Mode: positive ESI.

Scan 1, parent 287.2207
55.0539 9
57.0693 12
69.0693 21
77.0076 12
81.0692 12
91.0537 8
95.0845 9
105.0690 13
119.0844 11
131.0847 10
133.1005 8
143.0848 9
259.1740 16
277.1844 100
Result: Tentative composition C16H31O4+. Much of the strong signal is not assigned to this ion. tR 787 s.

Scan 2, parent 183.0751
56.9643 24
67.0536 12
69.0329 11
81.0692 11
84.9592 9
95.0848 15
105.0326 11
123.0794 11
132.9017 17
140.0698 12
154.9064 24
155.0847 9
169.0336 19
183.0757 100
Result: Mass differences fit HNCO to 140.0698. By mass alone: 140.0698 C7H10NO2+, 81.0692 C6H9+, 69.0329 C4H5O+, 67.0536 C5H7+. tR 367 s.

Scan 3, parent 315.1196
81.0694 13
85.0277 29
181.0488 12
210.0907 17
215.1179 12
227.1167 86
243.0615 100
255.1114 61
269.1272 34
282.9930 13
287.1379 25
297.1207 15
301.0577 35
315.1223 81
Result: By mass alone: 85.0277 C4H5O2+, 81.0694 C6H9+. tR 741 s.

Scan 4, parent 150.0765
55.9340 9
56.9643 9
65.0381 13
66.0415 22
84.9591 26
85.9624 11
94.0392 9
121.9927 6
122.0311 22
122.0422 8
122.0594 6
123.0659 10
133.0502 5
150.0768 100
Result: The ion is C6H8N5+. tR 337 s.

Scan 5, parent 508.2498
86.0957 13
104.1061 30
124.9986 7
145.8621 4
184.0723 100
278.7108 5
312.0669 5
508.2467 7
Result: By mass alone: 104.1061 C5H14NO+, 86.0957 C5H12N+. Possible markers: 104.1061 (choline). Tentative formulas, best first: C24H39NNaO9+ (86% of fragment height). tR 784 s.

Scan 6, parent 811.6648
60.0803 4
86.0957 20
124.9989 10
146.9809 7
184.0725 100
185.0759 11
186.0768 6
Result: Probably SM 42:3;O2, C47H91N2O6P, as [M+H]+. tR 809 s.
Assigned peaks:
- 60.0803 C3H10N+
- 86.0957 C5H12N+
- 124.9989 C2H6O4P+
- 184.0725 C5H15NO4P+

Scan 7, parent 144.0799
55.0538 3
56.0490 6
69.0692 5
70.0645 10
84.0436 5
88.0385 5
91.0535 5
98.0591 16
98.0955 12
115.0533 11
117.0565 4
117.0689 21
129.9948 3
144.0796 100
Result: The ion is C10H10N+. Possibly formed in the source. tR 401 s.

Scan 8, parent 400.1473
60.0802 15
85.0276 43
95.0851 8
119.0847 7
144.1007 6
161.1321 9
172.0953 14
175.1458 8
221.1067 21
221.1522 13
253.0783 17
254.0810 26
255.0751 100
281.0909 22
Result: By mass alone: 172.0953 C8H14NO3+, 144.1007 C7H14NO2+, 119.0847 C9H11+, 95.0851 C7H11+, 85.0276 C4H5O2+, 60.0802 C3H10N+. Possible markers: 85.0276 (the acylcarnitine marker). tR 736 s.

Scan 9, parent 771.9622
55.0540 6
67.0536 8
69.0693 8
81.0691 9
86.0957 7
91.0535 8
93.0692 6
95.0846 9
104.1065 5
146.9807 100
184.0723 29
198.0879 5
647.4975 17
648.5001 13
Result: By mass alone: 104.1065 C5H14NO+, 95.0846 C7H11+, 93.0692 C7H9+, 91.0535 C7H7+, 86.0957 C5H12N+, 81.0691 C6H9+, 69.0693 C5H9+, 67.0536 C5H7+, 55.0540 C4H7+. tR 795 s.

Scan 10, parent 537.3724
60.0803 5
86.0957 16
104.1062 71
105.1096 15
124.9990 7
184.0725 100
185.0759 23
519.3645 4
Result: A weak lead: LPC 19:1, C27H54NO7P, [M+H]+. What was isolated is the M+1 isotope of that ion. tR 810 s.

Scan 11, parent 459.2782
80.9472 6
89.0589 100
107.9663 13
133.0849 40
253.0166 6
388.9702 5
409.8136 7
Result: [M+H]+ of C20H42O11, probably decaethylene glycol, OCCOCCOCCOCCOCCOCCOCCOCCOCCOCCO. Likely class: Organooxygen compounds. tR 643 s.
Structure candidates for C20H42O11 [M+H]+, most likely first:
- decaethylene glycol, OCCOCCOCCOCCOCCOCCOCCOCCOCCOCCO (0.80)
- something else (0.20)
Assigned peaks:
- 89.0589 C4H9O2+ (*CCOCCO)
- 133.0849 C6H13O3+ (*CCOCCOCCO)

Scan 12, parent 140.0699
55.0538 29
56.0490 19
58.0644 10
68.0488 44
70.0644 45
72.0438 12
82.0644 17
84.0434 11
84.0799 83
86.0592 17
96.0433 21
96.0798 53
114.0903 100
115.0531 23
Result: The ion is C7H10NO2+. tR 495 s.
Assigned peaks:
- 55.0538 C4H7+ loss of C3H3NO2
- 56.0490 C3H6N+ loss of C4H4O2
- 58.0644 C3H8N+ loss of C4H2O2
- 68.0488 C4H6N+ loss of C3H4O2
- 70.0644 C4H8N+ loss of C3H2O2
- 72.0438 C3H6NO+ loss of C4H4O
- 82.0644 C5H8N+ loss of C2H2O2
- 84.0434 C4H6NO+ loss of C3H4O
- 84.0799 C5H10N+ loss of C2O2
- 86.0592 C4H8NO+ loss of C3H2O
- 96.0433 C5H6NO+ loss of C2H4O
- 96.0798 C6H10N+ loss of CO2

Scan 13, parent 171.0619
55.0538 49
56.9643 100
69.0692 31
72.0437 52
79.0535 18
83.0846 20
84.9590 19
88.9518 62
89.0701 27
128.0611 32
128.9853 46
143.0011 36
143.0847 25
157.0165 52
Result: Tentative composition C6H12NaO4+. Much of the strong signal is not assigned to this ion. tR 388 s.

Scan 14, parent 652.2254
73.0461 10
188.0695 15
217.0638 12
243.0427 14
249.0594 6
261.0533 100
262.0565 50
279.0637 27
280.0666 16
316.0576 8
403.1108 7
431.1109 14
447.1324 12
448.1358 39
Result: Tentative formulas, best first: C32H40NNaO10P+ (92% of fragment height). tR 393 s.

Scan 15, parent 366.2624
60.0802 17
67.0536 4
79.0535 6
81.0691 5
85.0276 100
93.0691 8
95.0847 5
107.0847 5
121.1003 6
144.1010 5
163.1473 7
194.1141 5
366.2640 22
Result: A weak lead: CAR 14:3, C21H35NO4, [M+H]+. tR 742 s.
Assigned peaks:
- 60.0802 C3H10N+
- 67.0536 C5H7+
- 79.0535 C6H7+
- 81.0691 C6H9+
- 85.0276 C4H5O2+
- 93.0691 C7H9+
- 95.0847 C7H11+
- 107.0847 C8H11+
- 121.1003 C9H13+
- 144.1010 C7H14NO2+
- 163.1473 C12H19+
- 366.2640 precursor

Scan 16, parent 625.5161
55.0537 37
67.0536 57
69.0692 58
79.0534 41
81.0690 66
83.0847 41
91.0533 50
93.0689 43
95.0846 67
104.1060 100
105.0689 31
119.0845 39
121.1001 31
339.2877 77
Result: The ion is C41H69O4+. Likely class: Glycerolipids. tR 796 s.
Assigned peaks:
- 55.0537 C4H7+
- 67.0536 C5H7+
- 69.0692 C5H9+
- 79.0534 C6H7+
- 81.0690 C6H9+
- 83.0847 C6H11+
- 91.0533 C7H7+
- 93.0689 C7H9+
- 95.0846 C7H11+
- 105.0689 C8H9+
- 119.0845 C9H11+
- 121.1001 C9H13+
- 339.2877 C21H39O3+

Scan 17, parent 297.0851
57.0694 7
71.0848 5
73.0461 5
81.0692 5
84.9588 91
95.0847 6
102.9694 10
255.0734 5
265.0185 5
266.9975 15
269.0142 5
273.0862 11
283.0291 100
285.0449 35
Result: By mass alone: 95.0847 C7H11+, 71.0848 C5H11+, 57.0694 C4H9+. tR 506 s.

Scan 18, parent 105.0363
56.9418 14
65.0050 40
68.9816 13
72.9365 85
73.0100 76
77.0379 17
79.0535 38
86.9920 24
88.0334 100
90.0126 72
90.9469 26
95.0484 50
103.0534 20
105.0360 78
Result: Mass differences fit CH4O to 73.0100. tR 293 s.

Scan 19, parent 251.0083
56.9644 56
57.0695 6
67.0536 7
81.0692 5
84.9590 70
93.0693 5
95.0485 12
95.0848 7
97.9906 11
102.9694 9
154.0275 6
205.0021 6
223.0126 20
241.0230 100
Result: Probably not a sample metabolite as such: calcium adduct ion, CaC7H7N4O4+. tR 279 s.

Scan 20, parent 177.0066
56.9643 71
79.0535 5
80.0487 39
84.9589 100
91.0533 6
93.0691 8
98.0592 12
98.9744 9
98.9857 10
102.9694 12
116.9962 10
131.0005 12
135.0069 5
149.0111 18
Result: Probably not a sample metabolite as such: calcium adduct ion, CaC4H9O5+. tR 289 s.

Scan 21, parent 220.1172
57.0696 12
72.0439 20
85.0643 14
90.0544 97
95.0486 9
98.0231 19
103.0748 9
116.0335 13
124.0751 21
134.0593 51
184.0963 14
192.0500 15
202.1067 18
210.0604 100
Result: [M+H]+ of C9H17NO5, probably pantothenic acid, CC(C)(CO)C(O)C(=O)NCCC(=O)O. tR 352 s.
Structure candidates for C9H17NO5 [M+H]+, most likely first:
- pantothenic acid, CC(C)(CO)C(O)C(=O)NCCC(=O)O (0.82)
- something else (0.18)
Assigned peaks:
- 57.0696 C4H9+
- 72.0439 C3H6NO+
- 85.0643 C5H9O+
- 90.0544 C3H8NO2+
- 95.0486 C6H7O+
- 98.0231 C4H4NO2+
- 103.0748 C5H11O2+ (*C(O)C(C)(C)CO)
- 116.0335 C4H6NO3+ (*C(=O)NCCC(=O)O)
- 124.0751 C7H10NO+ loss of C2H8O4
- 134.0593 C8H8NO+ loss of CH10O4
- 184.0963 C9H14NO3+ loss of 2 H2O
- 202.1067 C9H16NO4+ loss of H2O

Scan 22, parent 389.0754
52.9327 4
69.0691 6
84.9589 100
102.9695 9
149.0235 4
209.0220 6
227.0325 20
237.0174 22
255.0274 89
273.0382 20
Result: By mass alone: 69.0691 C5H9+. Tentative formulas, best first: C16H18N2NaO6S+ (91% of fragment height). tR 249 s.

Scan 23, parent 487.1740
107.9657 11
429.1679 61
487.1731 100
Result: Tentative formulas, best first: C24H32NaO7S+ (59% of fragment height). tR 588 s.

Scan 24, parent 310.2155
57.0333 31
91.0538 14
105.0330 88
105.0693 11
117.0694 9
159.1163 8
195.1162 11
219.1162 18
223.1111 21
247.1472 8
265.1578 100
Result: The ion is C21H28NO+. Likely class: Benzene and substituted derivatives. tR 737 s.
Assigned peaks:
- 57.0333 C3H5O+
- 91.0538 C7H7+
- 105.0330 C7H5O+
- 105.0693 C8H9+
- 117.0694 C9H9+
- 159.1163 C12H15+
- 195.1162 C15H15+
- 247.1472 C19H19+ loss of C2H9NO

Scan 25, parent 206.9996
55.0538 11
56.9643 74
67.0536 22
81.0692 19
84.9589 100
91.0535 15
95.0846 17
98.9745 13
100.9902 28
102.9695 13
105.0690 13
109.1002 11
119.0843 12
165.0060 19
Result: No annotation. tR 295 s.

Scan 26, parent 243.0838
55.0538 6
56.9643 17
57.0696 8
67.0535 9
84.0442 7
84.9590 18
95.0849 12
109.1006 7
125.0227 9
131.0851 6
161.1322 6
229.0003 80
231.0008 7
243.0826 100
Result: By mass alone: 125.0227 C6H5O3+, 109.1006 C8H13+, 95.0849 C7H11+, 84.0442 C4H6NO+, 67.0535 C5H7+, 57.0696 C4H9+, 55.0538 C4H7+. tR 303 s.

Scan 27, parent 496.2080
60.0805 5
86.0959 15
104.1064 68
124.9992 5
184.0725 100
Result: By mass alone: 104.1064 C5H14NO+, 86.0959 C5H12N+, 60.0805 C3H10N+. Possible markers: 104.1064 (choline). Tentative formulas, best first: C24H35NO8P+ (88% of fragment height). tR 794 s.

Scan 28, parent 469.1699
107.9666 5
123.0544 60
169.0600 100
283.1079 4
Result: By mass alone: 169.0600 C7H9N2O3+, 123.0544 C6H7N2O+. Tentative formulas, best first: C23H25N4O7+ (68% of fragment height). tR 576 s.

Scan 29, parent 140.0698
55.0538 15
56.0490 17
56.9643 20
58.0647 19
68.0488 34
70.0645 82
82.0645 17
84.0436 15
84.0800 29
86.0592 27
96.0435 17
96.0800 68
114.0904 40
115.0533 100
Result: The ion is C7H10NO2+. tR 224 s.
Assigned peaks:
- 55.0538 C4H7+ loss of C3H3NO2
- 56.0490 C3H6N+ loss of C4H4O2
- 58.0647 C3H8N+ loss of C4H2O2
- 68.0488 C4H6N+ loss of C3H4O2
- 70.0645 C4H8N+ loss of C3H2O2
- 82.0645 C5H8N+ loss of C2H2O2
- 84.0436 C4H6NO+ loss of C3H4O
- 84.0800 C5H10N+ loss of C2O2
- 86.0592 C4H8NO+ loss of C3H2O
- 96.0435 C5H6NO+ loss of C2H4O
- 96.0800 C6H10N+ loss of CO2

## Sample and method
Organism or sample type: Homo sapiens
Instrument: Orbitrap Fusion Lumos
Material: plasma (NIST RM 8231 suite)
Extract: cold ethanol protein precipitation
Group: suite 2 material A
Method: C18 HSS T3, positive mode
Data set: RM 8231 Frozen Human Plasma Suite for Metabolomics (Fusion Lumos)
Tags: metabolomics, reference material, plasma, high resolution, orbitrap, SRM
